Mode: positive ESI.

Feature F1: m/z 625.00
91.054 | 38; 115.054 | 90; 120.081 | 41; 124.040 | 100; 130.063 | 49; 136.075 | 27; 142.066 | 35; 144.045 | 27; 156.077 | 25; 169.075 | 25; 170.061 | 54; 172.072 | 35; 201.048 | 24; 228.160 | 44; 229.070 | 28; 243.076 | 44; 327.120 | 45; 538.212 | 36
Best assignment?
Likely inorganic or metal-containing ion. This scan alone may not settle the call. RT = 2.6 min

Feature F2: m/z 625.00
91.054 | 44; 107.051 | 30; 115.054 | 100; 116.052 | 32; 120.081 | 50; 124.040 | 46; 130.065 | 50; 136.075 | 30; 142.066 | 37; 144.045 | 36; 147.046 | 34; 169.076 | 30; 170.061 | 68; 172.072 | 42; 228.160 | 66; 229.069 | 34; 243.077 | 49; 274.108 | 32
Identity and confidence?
Likely inorganic or metal-containing ion. This scan alone may not settle the call. RT = 2.6 min

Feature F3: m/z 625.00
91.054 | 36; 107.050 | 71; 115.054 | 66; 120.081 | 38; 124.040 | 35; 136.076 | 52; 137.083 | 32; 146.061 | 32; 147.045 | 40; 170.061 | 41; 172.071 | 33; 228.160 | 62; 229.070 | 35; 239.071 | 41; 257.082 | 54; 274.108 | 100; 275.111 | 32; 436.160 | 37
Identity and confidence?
Likely inorganic or metal-containing ion. This scan alone may not settle the call. RT = 2.6 min

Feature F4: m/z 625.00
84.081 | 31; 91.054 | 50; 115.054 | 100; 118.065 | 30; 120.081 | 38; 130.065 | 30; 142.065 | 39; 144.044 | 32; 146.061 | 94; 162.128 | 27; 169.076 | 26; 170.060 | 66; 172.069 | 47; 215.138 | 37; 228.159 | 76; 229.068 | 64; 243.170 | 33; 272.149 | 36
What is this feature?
Likely inorganic or metal-containing ion. This scan alone may not settle the call. RT = 2.6 min

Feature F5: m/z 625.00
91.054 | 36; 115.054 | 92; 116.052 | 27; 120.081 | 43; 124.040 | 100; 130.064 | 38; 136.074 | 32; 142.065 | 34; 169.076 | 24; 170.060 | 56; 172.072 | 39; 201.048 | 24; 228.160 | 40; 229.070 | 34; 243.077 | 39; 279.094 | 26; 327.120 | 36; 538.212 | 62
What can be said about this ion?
Likely inorganic or metal-containing ion. This scan alone may not settle the call. RT = 2.6 min

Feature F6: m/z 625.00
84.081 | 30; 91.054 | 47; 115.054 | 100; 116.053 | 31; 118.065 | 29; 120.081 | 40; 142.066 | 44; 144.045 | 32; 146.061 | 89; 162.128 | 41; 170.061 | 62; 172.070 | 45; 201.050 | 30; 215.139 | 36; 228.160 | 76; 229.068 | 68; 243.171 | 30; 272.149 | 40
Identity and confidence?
Likely inorganic or metal-containing ion. This scan alone may not settle the call. RT = 2.7 min

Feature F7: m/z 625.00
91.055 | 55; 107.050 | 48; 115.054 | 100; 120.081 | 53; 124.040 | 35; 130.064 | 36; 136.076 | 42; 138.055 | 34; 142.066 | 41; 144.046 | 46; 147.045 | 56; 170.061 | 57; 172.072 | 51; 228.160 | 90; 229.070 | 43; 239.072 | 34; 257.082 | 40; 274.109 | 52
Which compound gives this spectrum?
Likely inorganic or metal-containing ion. This scan alone may not settle the call. RT = 2.6 min

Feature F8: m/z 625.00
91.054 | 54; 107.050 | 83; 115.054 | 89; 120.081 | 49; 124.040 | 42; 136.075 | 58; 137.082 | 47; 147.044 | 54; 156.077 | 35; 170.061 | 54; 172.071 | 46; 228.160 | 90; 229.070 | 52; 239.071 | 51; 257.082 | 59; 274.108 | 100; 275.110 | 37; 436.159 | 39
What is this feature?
Likely inorganic or metal-containing ion. This scan alone may not settle the call. RT = 2.6 min

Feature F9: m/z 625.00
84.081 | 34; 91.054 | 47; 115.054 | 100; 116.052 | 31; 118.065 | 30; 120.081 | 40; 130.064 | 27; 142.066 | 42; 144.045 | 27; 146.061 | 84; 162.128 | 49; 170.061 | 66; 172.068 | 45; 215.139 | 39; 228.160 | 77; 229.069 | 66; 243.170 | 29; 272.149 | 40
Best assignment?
Likely inorganic or metal-containing ion. This scan alone may not settle the call. RT = 2.7 min

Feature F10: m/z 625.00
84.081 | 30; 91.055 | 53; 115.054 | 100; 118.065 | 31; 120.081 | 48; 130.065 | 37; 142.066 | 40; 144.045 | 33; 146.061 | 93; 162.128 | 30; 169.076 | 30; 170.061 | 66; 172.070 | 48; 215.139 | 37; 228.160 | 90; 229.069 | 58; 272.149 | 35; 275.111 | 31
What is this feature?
Likely inorganic or metal-containing ion. This scan alone may not settle the call. RT = 2.6 min

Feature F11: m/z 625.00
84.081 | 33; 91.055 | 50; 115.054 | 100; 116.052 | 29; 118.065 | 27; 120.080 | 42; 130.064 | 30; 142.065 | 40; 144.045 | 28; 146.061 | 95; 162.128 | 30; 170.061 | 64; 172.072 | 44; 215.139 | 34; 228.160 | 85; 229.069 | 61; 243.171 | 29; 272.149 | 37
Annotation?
Likely inorganic or metal-containing ion. This scan alone may not settle the call. RT = 2.6 min

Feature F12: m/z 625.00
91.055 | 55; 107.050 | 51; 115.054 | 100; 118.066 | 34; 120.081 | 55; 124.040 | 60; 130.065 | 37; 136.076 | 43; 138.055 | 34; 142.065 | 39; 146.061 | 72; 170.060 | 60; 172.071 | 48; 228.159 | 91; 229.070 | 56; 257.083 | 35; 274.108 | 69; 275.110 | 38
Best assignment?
Likely inorganic or metal-containing ion. This scan alone may not settle the call. RT = 2.6 min

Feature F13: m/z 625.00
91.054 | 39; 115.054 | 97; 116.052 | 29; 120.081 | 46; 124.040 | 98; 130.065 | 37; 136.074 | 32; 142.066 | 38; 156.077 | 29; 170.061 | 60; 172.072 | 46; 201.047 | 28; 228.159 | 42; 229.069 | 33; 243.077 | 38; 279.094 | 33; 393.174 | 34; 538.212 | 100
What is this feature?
Likely inorganic or metal-containing ion. This scan alone may not settle the call. RT = 2.6 min

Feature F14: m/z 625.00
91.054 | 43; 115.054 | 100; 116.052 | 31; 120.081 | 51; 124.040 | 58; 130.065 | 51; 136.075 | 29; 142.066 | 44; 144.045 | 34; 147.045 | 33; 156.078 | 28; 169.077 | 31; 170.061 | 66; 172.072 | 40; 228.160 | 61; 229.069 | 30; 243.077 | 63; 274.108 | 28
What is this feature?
Likely inorganic or metal-containing ion. This scan alone may not settle the call. RT = 2.6 min

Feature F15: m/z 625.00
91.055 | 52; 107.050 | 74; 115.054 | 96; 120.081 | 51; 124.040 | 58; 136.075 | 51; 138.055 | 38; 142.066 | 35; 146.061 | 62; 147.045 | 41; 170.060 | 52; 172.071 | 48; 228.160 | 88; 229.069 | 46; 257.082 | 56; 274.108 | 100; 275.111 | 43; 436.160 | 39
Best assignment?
Likely inorganic or metal-containing ion. This scan alone may not settle the call. RT = 2.6 min

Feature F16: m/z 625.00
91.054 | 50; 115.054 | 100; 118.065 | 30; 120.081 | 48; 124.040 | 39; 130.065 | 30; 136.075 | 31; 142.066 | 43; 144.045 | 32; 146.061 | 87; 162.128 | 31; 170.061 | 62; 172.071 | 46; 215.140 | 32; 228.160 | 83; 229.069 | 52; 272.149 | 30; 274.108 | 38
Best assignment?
Likely inorganic or metal-containing ion. This scan alone may not settle the call. RT = 2.6 min

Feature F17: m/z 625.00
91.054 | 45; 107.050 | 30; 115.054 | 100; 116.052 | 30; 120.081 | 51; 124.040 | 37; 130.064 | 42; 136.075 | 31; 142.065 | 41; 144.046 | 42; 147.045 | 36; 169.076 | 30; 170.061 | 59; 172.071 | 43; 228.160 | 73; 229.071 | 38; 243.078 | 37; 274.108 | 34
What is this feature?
Likely inorganic or metal-containing ion. This scan alone may not settle the call. RT = 2.6 min

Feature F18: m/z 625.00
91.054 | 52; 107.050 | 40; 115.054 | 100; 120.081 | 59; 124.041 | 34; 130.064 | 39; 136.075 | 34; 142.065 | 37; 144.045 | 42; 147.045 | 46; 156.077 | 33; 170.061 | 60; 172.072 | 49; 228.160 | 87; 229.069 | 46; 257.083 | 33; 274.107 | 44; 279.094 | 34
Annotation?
Likely inorganic or metal-containing ion. This scan alone may not settle the call. RT = 2.6 min

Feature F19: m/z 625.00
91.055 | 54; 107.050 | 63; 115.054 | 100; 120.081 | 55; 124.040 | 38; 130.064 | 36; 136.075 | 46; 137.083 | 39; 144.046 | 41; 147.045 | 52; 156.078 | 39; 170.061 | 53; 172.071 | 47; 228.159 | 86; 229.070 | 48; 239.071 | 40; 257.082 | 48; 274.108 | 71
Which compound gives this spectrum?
Likely inorganic or metal-containing ion. This scan alone may not settle the call. RT = 2.6 min

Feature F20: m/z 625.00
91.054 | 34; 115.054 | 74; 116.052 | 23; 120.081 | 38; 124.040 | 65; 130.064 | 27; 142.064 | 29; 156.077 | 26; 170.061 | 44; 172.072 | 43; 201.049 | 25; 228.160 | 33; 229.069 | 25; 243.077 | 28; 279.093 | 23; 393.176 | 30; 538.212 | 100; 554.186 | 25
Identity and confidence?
Likely inorganic or metal-containing ion. This scan alone may not settle the call. RT = 2.6 min

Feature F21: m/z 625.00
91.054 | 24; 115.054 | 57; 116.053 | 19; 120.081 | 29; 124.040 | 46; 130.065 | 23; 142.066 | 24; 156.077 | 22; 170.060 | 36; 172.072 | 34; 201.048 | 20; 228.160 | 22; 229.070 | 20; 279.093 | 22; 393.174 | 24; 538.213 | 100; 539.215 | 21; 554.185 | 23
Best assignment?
Likely inorganic or metal-containing ion. This scan alone may not settle the call. RT = 2.5 min

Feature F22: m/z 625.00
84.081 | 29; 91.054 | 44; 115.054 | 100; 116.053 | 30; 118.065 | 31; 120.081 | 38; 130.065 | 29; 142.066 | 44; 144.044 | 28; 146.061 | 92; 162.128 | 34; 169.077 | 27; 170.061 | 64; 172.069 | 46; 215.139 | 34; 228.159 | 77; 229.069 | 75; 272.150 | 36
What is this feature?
Likely inorganic or metal-containing ion. This scan alone may not settle the call. RT = 2.6 min

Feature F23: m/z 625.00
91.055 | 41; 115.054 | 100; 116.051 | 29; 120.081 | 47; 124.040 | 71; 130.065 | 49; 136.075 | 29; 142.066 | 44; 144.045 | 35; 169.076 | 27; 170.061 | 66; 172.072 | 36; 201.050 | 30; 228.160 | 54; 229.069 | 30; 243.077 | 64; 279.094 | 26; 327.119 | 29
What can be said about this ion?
Likely inorganic or metal-containing ion. This scan alone may not settle the call. RT = 2.6 min

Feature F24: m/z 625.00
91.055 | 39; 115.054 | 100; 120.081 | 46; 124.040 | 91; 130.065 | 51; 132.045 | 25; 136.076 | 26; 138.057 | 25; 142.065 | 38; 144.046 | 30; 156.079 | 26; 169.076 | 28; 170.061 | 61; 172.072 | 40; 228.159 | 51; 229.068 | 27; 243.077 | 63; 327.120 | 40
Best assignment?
Likely inorganic or metal-containing ion. This scan alone may not settle the call. RT = 2.6 min

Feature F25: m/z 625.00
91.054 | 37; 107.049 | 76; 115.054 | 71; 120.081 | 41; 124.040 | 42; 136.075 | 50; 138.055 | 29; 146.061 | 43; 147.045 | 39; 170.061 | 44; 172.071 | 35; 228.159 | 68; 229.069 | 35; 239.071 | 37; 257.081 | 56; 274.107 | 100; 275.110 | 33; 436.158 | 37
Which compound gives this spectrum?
Likely inorganic or metal-containing ion. This scan alone may not settle the call. RT = 2.6 min

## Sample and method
Source given for the study: cover crops
Study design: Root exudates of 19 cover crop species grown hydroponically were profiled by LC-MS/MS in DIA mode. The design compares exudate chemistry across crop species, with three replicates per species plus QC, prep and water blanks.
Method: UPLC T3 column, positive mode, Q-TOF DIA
Setting: hydroponic
Material: root exudate
Data set: CoverCrop RootExudates LCMS/MS DIA
